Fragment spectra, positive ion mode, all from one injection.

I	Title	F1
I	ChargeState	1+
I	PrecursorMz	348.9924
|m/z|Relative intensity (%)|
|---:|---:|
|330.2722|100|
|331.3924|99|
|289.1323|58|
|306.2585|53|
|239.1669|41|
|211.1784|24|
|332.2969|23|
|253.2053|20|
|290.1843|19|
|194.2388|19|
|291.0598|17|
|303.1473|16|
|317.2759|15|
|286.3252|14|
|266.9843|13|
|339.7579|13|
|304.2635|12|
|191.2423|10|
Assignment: Likely inorganic or metal-containing ion. This scan alone may not settle the call. (p = 0.78). RT = 88.9 min

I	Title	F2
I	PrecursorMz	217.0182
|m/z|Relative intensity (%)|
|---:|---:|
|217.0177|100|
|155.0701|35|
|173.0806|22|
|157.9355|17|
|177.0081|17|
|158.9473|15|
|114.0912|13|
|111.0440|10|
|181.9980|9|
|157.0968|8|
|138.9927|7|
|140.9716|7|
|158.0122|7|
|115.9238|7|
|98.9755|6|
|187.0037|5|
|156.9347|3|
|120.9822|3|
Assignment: Small ions: 111.0440 C6H7O2+. Formula: undetermined. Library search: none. RT = 89.0 min

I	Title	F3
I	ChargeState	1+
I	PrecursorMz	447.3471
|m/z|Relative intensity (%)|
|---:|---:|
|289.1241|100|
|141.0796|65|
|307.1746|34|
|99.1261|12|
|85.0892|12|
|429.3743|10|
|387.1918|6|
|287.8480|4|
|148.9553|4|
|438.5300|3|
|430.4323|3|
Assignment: Best ion formula, uncertain: C28H47O4+. This scan alone may not settle the call. Much of the strong signal is not assigned to this ion. RT = 89.0 min

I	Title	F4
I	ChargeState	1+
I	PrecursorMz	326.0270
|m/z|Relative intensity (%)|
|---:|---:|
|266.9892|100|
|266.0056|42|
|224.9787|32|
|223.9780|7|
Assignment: Likely inorganic or metal-containing ion. This scan alone may not settle the call. (p = 0.78). RT = 88.2 min

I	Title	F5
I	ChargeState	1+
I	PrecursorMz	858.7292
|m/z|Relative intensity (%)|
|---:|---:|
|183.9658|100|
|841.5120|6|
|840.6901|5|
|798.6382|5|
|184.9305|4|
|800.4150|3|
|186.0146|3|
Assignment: Best ion formula, uncertain: C50H101NO7P+. Another ion of the same compound would help confirm this. RT = 89.2 min

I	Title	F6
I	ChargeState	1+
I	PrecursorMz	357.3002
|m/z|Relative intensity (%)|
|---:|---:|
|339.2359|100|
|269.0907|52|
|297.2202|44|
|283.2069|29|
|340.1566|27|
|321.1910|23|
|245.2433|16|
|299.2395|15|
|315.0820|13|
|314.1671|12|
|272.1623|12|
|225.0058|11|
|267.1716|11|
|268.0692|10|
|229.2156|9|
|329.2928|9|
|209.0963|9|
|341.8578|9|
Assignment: Best ion formula, uncertain: C21H41O4+. This scan alone may not settle the call. RT = 88.3 min

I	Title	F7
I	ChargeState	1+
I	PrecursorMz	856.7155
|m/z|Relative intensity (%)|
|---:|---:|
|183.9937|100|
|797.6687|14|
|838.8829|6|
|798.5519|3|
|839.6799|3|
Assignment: Best ion formula, uncertain: C50H99NO7P+. This scan alone may not settle the call. RT = 88.1 min

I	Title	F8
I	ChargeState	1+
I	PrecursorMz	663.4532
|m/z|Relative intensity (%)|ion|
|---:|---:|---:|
|495.2654|100|C30H40O4P+|
|551.3278|69|C34H48O4P+|
|607.3901|17|C38H56O4P+|
|439.2029|14|C26H32O4P+|
Assignment: Likely Tris(2,4-di-tert-butylphenyl)phosphate, CC(C)(C)c1ccc(OP(=O)(Oc2ccc(C(C)(C)C)cc2C(C)(C)C)Oc2ccc(C(C)(C)C)cc2C(C)(C)C)c(C(C)(C)C)c1 (C42H63O4P, [M+H]+). Likely class: Organic phosphoric acids and derivatives. (p = 0.80). RT = 88.5 min.
Candidates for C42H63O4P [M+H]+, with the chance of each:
- 80% Tris(2,4-di-tert-butylphenyl)phosphate, CC(C)(C)c1ccc(OP(=O)(Oc2ccc(C(C)(C)C)cc2C(C)(C)C)Oc2ccc(C(C)(C)C)cc2C(C)(C)C)c(C(C)(C)C)c1
- 4% tris(3,5-ditert-butylphenyl) phosphate, CC(C)(C)c1cc(OP(=O)(Oc2cc(C(C)(C)C)cc(C(C)(C)C)c2)Oc2cc(C(C)(C)C)cc(C(C)(C)C)c2)cc(C(C)(C)C)c1
- 16% something else

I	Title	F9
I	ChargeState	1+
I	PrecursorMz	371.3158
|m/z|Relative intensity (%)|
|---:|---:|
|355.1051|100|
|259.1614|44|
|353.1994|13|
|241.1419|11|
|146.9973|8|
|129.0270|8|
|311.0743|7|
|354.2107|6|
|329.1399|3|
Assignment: Ion formula C22H43O4+; adduct and structure open. This scan alone may not settle the call. Much of the strong signal is not assigned to this ion. RT = 89.1 min

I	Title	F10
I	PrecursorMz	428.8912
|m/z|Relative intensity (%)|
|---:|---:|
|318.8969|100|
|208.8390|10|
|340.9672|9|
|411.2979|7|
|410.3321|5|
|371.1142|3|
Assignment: Likely inorganic or metal-containing ion. (p = 0.80). RT = 88.6 min

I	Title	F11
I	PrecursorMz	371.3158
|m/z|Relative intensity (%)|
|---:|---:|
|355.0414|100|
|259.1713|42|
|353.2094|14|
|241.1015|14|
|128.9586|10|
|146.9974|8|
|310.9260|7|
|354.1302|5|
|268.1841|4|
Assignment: Ion formula C22H43O4+; adduct and structure open. This scan alone may not settle the call. Much of the strong signal is not assigned to this ion. RT = 88.0 min

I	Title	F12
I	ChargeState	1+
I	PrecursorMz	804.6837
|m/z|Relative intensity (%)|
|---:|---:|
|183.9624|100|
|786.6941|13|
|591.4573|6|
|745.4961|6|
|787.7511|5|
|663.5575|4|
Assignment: Best ion formula, uncertain: C46H95NO7P+. This scan alone may not settle the call. RT = 88.3 min

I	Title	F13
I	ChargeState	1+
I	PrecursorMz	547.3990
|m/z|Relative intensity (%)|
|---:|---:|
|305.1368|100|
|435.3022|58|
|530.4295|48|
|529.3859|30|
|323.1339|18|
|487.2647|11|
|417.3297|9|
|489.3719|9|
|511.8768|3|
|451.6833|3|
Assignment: Likely formula C33H54O6 ([M+H]+, ion C33H55O6+). RT = 88.7 min

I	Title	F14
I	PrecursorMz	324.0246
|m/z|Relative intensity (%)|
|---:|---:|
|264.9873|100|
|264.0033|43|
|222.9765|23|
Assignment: Precursor loses C2H4O2 to 264.0033. Tentative formulas, best first: C8H16KNO8P+ (score 0.73, explains 100%). If right, neutral C8H16NO8P, [M+K]+. If C8H16KNO8P+: fragment formulas: 264.9873 C6H11KO7P+, 264.0033 C6H12KNO6P+, 222.9765 C4H9KO6P+. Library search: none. RT = 88.8 min

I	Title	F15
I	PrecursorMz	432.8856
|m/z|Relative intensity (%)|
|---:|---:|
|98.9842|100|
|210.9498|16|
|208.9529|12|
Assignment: Likely inorganic or metal-containing ion. (p = 0.80). RT = 88.5 min

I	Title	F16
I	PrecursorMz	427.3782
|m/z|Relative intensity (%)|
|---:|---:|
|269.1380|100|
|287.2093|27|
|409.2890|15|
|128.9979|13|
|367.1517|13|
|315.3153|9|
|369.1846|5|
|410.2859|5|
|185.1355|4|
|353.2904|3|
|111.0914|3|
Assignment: Ion formula C26H51O4+; adduct and structure open. This scan alone may not settle the call. Much of the strong signal is not assigned to this ion. RT = 88.2 min

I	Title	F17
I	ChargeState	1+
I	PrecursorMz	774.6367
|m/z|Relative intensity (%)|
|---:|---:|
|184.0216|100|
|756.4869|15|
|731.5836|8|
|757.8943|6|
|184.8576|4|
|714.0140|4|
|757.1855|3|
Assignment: Best ion formula, uncertain: C44H89NO7P+. This scan alone may not settle the call. Much of the strong signal is not assigned to this ion. RT = 88.7 min

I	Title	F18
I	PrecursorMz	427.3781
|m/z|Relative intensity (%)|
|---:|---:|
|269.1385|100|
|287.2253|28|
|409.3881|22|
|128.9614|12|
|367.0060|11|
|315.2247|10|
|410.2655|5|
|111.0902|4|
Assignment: Ion formula C26H51O4+; adduct and structure open. This scan alone may not settle the call. Much of the strong signal is not assigned to this ion. RT = 89.3 min

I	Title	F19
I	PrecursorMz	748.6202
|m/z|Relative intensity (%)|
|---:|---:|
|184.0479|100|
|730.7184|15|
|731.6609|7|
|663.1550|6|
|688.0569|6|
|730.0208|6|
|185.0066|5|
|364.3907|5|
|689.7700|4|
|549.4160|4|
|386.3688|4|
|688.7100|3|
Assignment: Best ion formula, uncertain: C42H87NO7P+. RT = 89.2 min

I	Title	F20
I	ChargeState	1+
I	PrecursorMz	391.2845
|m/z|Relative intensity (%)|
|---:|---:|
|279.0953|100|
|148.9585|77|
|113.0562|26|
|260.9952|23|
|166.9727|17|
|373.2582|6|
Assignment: Best ion formula, uncertain: C24H39O4+. This scan alone may not settle the call. Much of the strong signal is not assigned to this ion. RT = 88.6 min

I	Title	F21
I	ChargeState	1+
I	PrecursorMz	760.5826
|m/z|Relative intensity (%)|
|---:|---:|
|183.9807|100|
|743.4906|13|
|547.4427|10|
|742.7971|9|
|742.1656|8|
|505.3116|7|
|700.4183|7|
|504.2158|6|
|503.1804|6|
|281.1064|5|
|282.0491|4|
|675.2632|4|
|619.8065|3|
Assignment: Best ion formula, uncertain: C42H83NO8P+. This scan alone may not settle the call. RT = 88.5 min

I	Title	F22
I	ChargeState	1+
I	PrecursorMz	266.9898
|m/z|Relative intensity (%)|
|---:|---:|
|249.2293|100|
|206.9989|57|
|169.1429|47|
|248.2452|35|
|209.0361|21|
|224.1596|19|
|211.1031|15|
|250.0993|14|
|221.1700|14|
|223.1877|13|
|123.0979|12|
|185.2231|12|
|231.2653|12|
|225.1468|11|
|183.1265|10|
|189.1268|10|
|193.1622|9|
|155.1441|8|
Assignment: Likely inorganic or metal-containing ion. This scan alone may not settle the call. (p = 0.78). RT = 88.4 min

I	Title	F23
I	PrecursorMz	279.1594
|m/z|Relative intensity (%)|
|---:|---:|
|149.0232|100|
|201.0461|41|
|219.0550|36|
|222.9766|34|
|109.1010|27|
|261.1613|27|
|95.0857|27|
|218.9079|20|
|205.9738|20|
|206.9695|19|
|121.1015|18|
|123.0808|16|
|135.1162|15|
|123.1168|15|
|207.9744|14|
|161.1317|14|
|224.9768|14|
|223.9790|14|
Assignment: Likely formula C16H22O4 ([M+H]+, ion C16H23O4+). RT = 88.3 min

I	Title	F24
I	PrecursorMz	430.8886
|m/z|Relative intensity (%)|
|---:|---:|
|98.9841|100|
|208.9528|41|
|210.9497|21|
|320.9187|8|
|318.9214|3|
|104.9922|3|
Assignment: Likely inorganic or metal-containing ion. (p = 0.80). RT = 88.4 min

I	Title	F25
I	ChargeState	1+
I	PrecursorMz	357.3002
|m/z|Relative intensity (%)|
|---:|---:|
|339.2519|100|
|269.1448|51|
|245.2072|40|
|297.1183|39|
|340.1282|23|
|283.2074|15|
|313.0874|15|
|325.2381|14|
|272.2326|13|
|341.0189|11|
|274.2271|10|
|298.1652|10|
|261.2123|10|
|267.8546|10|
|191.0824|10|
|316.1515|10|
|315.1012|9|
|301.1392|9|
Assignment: Best ion formula, uncertain: C21H41O4+. This scan alone may not settle the call. RT = 89.4 min

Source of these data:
Species: Homo sapiens
Instrument: LTQ Orbitrap Velos
Method: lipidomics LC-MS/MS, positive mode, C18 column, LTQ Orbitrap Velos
Material: cultured lung cells, lipid extract
Strain: Calu-3
Treatment: mock infection
Time: 7 h
Extract: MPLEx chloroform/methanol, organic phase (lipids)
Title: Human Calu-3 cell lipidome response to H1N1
Tags: omics, lipidomics, H7N9
Repository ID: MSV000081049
